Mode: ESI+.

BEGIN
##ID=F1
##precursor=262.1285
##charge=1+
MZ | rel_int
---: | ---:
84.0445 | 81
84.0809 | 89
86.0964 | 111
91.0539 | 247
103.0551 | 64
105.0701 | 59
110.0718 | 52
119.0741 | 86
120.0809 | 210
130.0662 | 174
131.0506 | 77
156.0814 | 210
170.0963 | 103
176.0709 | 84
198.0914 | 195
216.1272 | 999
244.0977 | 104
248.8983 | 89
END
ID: Tentative composition C11H20NO6+. This spectrum alone may not be enough to confirm it. Some main peaks are unassigned, so the spectrum may be mixed. It comes off at 3.9 min. CE 32.

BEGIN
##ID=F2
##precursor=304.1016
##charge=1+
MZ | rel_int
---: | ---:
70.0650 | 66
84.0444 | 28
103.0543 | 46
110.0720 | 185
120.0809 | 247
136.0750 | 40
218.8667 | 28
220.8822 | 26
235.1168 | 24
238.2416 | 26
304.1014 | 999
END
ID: By mass alone: 120.0809 C8H10N+, 103.0543 C8H7+, 84.0444 C4H6NO+, 70.0650 C4H8N+. The spectrum may be mixed. It comes off at 3.9 min. CE 32.

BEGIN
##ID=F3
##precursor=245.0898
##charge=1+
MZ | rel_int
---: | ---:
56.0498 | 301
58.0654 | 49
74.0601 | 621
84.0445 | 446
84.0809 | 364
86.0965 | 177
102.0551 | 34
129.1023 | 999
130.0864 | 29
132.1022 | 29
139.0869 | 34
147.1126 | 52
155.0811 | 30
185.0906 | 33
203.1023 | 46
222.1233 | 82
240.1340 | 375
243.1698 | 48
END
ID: Tentative composition C11H14N2NaO3+. Another ion of the same compound would help confirm this. The spectrum may be mixed. It comes off at 3.9 min. CE 32.
Peak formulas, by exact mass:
  56.0498: C3H6N+
  58.0654: C3H8N+
  74.0601: C3H8NO+
  84.0445: C4H6NO+
  84.0809: C5H10N+
  86.0965: C5H12N+

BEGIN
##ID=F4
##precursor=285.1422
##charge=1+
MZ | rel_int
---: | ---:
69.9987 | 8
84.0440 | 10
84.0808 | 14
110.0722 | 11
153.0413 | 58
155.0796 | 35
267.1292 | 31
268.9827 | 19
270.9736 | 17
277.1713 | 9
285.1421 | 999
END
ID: By mass alone: 84.0808 C5H10N+, 84.0440 C4H6NO+. It comes off at 3.9 min. CE 32.

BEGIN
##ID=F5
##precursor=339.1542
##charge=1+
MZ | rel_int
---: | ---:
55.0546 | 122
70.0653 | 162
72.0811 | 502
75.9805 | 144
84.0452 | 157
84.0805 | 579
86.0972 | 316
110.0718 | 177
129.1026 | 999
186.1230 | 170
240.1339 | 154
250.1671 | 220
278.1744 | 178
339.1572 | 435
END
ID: Tentative composition C16H23N2O6+. Another ion of the same compound would help confirm this. It comes off at 3.9 min. CE 32.
Peak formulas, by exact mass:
  55.0546: C4H7+
  70.0653: C4H8N+
  72.0811: C4H10N+
  84.0452: C4H6NO+
  84.0805: C5H10N+
  86.0972: C5H12N+
  129.1026: C6H13N2O+
  250.1671: C14H22N2O2+•
  339.1572: precursor

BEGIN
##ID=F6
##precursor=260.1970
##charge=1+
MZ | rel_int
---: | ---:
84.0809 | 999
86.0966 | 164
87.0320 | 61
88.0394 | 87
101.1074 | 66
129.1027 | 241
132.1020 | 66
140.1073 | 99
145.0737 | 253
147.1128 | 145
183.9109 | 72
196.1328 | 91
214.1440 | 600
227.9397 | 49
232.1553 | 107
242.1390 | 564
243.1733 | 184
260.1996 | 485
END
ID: [M+H]+ of C12H25N3O3; a weak lead is H-Lys-Leu-OH, CC(C)CC(NC(=O)C(N)CCCCN)C(=O)O or something close to it. Class: Carboxylic acids and derivatives. The spectrum may be mixed. It comes off at 3.9 min. CE 32.
Peak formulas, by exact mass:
  84.0809: C5H10N+
  86.0966: C5H12N+
  88.0394: C3H6NO2+
  101.1074: C5H13N2+
  129.1027: C6H13N2O+
  132.1020: C6H14NO2+
  140.1073: C8H14NO+
  147.1128: C6H15N2O2+
  196.1328: C11H18NO2+ (loss of CH8N2O)
  214.1440: C11H20NO3+ (loss of CH6N2)
  260.1996: precursor

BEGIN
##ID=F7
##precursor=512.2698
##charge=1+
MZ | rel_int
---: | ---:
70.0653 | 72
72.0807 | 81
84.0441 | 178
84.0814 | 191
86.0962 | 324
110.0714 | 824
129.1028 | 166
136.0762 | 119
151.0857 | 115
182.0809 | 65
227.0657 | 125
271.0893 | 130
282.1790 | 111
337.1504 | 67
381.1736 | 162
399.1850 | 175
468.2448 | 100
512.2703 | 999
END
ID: Likely formula C21H39N5O8 ([M+Na]+, ion C21H39N5NaO8+). A better scan would help confirm this. It comes off at 3.9 min. CE 32.
Peak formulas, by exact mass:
  70.0653: C4H8N+
  72.0807: C4H10N+
  84.0441: C4H6NO+
  84.0814: C5H10N+
  86.0962: C5H12N+
  110.0714: C5H8N3+
  129.1028: C6H13N2O+
  136.0762: C8H10NO+
  151.0857: C6H9N5+•
  182.0809: C9H12NO3+
  227.0657: C9H11N2O5+
  271.0893: C6H15N4O8+
  282.1790: C12H25N3NaO3+
  381.1736: C15H26N4NaO6+
  399.1850: C15H28N4NaO7+
  512.2703: precursor

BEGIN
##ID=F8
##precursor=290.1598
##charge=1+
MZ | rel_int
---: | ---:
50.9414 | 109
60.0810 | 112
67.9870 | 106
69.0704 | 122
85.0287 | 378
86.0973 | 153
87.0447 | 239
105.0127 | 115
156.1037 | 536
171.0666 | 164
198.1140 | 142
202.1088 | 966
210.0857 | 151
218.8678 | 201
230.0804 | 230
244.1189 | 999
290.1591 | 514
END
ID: Tentative composition C13H24NO6+. This spectrum alone may not be enough to confirm it. It comes off at 4.0 min. CE 32.

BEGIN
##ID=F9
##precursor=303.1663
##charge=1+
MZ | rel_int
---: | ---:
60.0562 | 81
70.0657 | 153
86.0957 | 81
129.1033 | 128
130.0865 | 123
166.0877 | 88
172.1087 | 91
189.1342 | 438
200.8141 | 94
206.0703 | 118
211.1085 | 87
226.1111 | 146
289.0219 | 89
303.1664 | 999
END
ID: By mass alone: 130.0865 C6H12NO2+, 70.0657 C4H8N+. It comes off at 4.0 min. CE 32.

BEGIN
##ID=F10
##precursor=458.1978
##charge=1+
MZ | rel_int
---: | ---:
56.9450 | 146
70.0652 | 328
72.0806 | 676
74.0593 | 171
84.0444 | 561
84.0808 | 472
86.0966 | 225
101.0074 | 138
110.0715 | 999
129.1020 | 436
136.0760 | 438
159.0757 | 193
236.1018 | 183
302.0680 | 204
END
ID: By mass alone: 136.0760 C8H10NO+, 129.1020 C6H13N2O+, 110.0715 C5H8N3+, 86.0966 C5H12N+, 84.0808 C5H10N+, 84.0444 C4H6NO+, 72.0806 C4H10N+, 70.0652 C4H8N+. It comes off at 4.0 min. CE 32.

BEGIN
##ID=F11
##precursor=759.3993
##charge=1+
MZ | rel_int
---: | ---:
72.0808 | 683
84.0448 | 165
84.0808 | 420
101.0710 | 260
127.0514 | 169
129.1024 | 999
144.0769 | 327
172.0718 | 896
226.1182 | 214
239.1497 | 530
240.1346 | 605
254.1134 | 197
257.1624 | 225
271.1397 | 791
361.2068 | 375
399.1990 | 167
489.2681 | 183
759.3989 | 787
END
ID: By mass alone: 172.0718 C6H10N3O3+, 144.0769 C5H10N3O2+, 129.1024 C6H13N2O+, 101.0710 C4H9N2O+, 84.0808 C5H10N+, 84.0448 C4H6NO+, 72.0808 C4H10N+. It comes off at 4.1 min. CE 32.

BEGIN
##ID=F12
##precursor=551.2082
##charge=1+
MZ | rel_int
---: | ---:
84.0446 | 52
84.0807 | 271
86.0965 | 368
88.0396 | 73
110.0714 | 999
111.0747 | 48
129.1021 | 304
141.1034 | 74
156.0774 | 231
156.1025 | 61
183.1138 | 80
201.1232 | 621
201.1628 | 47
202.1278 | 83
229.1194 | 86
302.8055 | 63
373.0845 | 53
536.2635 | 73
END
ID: Likely formula C21H32N6O10 ([M+Na]+, ion C21H32N6NaO10+). Another ion of the same compound would help confirm this. The spectrum may be mixed. It comes off at 4.1 min. CE 32.
Peak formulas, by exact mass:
  84.0446: C4H6NO+
  84.0807: C5H10N+
  86.0965: C5H12N+
  88.0396: C3H6NO2+
  110.0714: C5H8N3+
  129.1021: C6H13N2O+
  156.0774: C6H10N3O2+
  156.1025: C8H14NO2+
  201.1232: C9H17N2O3+

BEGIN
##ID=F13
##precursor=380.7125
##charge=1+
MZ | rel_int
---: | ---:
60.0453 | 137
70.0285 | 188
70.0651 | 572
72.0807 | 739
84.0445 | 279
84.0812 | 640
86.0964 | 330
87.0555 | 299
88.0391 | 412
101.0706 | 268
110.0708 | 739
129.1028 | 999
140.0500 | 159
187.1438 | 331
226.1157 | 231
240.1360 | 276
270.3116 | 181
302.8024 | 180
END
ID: By mass alone: 140.0500 C10H6N+, 129.1028 C6H13N2O+, 110.0708 C5H8N3+, 101.0706 C4H9N2O+, 88.0391 C3H6NO2+, 87.0555 C3H7N2O+, 86.0964 C5H12N+, 84.0812 C5H10N+, 84.0445 C4H6NO+, 72.0807 C4H10N+, 70.0651 C4H8N+, 70.0285 C3H4NO+. The spectrum may be mixed. It comes off at 4.1 min. CE 32.

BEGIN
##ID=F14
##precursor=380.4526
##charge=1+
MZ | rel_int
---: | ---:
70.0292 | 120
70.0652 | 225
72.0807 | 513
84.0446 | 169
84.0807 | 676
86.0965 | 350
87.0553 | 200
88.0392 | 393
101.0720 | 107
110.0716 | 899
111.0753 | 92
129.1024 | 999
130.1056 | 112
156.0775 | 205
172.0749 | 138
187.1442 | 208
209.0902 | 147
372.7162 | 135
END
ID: By mass alone: 129.1024 C6H13N2O+, 110.0716 C5H8N3+, 88.0392 C3H6NO2+, 87.0553 C3H7N2O+, 86.0965 C5H12N+, 84.0807 C5H10N+, 84.0446 C4H6NO+, 72.0807 C4H10N+, 70.0652 C4H8N+, 70.0292 C3H4NO+. The spectrum may be mixed. It comes off at 4.1 min. CE 32.

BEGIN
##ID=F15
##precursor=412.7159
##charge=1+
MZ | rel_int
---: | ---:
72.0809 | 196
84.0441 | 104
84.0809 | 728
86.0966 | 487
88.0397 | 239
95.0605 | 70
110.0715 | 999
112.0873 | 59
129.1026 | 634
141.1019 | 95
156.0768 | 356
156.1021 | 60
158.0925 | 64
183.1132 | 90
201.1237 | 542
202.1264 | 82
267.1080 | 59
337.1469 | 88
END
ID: By mass alone: 158.0925 C6H12N3O2+, 156.1021 C8H14NO2+, 156.0768 C6H10N3O2+, 129.1026 C6H13N2O+, 112.0873 C5H10N3+, 110.0715 C5H8N3+, 95.0605 C5H7N2+, 88.0397 C3H6NO2+, 86.0966 C5H12N+, 84.0809 C5H10N+, 84.0441 C4H6NO+, 72.0809 C4H10N+. The spectrum may be mixed. It comes off at 4.1 min. CE 32.

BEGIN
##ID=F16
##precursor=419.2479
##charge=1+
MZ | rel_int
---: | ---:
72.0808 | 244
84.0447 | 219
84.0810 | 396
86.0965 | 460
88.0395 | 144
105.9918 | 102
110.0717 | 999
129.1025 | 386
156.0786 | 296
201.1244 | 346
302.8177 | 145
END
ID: By mass alone: 129.1025 C6H13N2O+, 110.0717 C5H8N3+, 88.0395 C3H6NO2+, 86.0965 C5H12N+, 84.0810 C5H10N+, 84.0447 C4H6NO+, 72.0808 C4H10N+. Formula candidates: C22H35N4O2S+ (70% of fragment height). The spectrum may be mixed. It comes off at 4.1 min. CE 32.

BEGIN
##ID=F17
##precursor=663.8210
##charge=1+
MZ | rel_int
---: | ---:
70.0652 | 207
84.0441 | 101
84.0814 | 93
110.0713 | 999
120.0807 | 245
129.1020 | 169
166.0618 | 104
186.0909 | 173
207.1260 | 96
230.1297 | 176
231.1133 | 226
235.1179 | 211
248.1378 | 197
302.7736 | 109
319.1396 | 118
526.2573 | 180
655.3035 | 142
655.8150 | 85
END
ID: By mass alone: 129.1020 C6H13N2O+, 120.0807 C8H10N+, 110.0713 C5H8N3+, 84.0814 C5H10N+, 84.0441 C4H6NO+, 70.0652 C4H8N+. It comes off at 4.1 min. CE 32.

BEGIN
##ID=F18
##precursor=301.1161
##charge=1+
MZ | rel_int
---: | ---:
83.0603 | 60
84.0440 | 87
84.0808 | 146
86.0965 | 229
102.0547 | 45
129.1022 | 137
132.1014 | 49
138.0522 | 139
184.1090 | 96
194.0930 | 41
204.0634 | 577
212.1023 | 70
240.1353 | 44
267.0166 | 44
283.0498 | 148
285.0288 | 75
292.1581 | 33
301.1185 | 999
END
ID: By mass alone: 129.1022 C6H13N2O+, 102.0547 C4H8NO2+, 86.0965 C5H12N+, 84.0808 C5H10N+, 84.0440 C4H6NO+, 83.0603 C4H7N2+. Formula candidates: C14H18N2NaO4+ (63% of fragment height). It comes off at 4.2 min. CE 32.

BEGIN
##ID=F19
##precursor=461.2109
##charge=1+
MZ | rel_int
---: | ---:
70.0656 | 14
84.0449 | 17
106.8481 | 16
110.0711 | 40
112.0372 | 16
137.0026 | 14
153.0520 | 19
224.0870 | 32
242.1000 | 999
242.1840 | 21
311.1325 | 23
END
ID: Likely pantothenic acid, CC(C)(CO)C(O)C(=O)NCCC(=O)O (C9H17NO5, [2M+Na]+). Another ion of the same compound would help confirm this. It comes off at 4.2 min. CE 32.
Peak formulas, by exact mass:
  242.1000: C9H17NNaO5+

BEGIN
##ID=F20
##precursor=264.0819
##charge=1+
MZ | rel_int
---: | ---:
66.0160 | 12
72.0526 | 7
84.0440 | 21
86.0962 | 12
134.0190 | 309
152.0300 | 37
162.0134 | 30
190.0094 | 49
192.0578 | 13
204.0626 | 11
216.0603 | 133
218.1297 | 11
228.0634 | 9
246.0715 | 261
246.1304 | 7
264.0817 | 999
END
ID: Neutral losses: H2O to 246.0715. By mass alone: 84.0440 C4H6NO+. It comes off at 4.2 min. CE 32.

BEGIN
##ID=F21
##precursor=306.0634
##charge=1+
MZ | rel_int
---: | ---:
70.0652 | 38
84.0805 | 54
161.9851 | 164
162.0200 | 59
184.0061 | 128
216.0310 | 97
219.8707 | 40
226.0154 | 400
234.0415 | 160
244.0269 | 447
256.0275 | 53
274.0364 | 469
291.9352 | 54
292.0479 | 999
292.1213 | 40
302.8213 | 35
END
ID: Neutral losses: CH4O to 274.0364. By mass alone: 84.0805 C5H10N+. It comes off at 4.2 min. CE 32.

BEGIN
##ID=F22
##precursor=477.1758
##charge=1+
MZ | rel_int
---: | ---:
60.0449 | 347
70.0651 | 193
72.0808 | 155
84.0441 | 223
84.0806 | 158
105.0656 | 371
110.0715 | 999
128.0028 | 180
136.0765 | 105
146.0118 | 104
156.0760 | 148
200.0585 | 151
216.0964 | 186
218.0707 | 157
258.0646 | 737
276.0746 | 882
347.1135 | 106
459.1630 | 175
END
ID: By mass alone: 110.0715 C5H8N3+, 105.0656 C3H9N2O2+, 84.0806 C5H10N+, 84.0441 C4H6NO+, 72.0808 C4H10N+, 70.0651 C4H8N+, 60.0449 C2H6NO+. Formula candidates: C23H24F3N4O4+ (97% of fragment height). It comes off at 4.2 min. CE 32.

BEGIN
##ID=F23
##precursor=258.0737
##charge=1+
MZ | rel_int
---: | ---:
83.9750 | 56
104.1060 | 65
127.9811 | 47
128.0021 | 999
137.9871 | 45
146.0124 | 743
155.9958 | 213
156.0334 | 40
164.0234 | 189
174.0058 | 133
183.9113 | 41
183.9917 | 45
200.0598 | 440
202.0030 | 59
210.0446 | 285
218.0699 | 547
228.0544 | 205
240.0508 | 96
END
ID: Composition C12H13NNaO4+; not identified further. Another ion of the same compound would help confirm this. Some main peaks are unassigned, so the spectrum may be mixed. The spectrum may be mixed. It comes off at 4.2 min. CE 32.

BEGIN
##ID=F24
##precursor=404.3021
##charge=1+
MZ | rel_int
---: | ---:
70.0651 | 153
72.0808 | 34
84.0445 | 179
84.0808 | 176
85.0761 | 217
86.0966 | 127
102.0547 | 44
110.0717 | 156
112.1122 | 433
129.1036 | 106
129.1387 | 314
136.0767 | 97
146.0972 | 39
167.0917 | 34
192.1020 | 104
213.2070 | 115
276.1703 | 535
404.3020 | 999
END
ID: By mass alone: 167.0917 C6H15O5+, 129.1387 C7H17N2+, 112.1122 C7H14N+, 110.0717 C5H8N3+, 102.0547 C4H8NO2+, 86.0966 C5H12N+, 85.0761 C4H9N2+, 84.0808 C5H10N+, 84.0445 C4H6NO+, 72.0808 C4H10N+, 70.0651 C4H8N+. Formula candidates: C22H38N5O2+ (81% of fragment height). It comes off at 4.2 min. CE 32.

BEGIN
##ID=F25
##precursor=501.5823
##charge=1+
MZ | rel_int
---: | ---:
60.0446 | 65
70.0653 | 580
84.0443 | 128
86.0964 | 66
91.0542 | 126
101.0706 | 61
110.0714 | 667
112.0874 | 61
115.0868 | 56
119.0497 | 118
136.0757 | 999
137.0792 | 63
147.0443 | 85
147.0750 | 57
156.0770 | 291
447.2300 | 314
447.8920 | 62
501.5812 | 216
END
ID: By mass alone: 156.0770 C6H10N3O2+, 136.0757 C8H10NO+, 115.0868 C5H11N2O+, 112.0874 C5H10N3+, 110.0714 C5H8N3+, 101.0706 C4H9N2O+, 91.0542 C7H7+, 86.0964 C5H12N+, 84.0443 C4H6NO+, 70.0653 C4H8N+, 60.0446 C2H6NO+. The spectrum may be mixed. It comes off at 4.3 min. CE 32.

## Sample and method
Species: Homo sapiens
Instrument: Thermo Q Exactive HF-X Orbitrap
Preparation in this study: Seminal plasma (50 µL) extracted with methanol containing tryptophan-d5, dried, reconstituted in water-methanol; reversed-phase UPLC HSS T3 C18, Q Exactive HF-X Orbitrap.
Material: seminal plasma
Birth outcome: Live birth
Clinical group: low semen quality
Sample metadata: seminal quality: LSQ
Project: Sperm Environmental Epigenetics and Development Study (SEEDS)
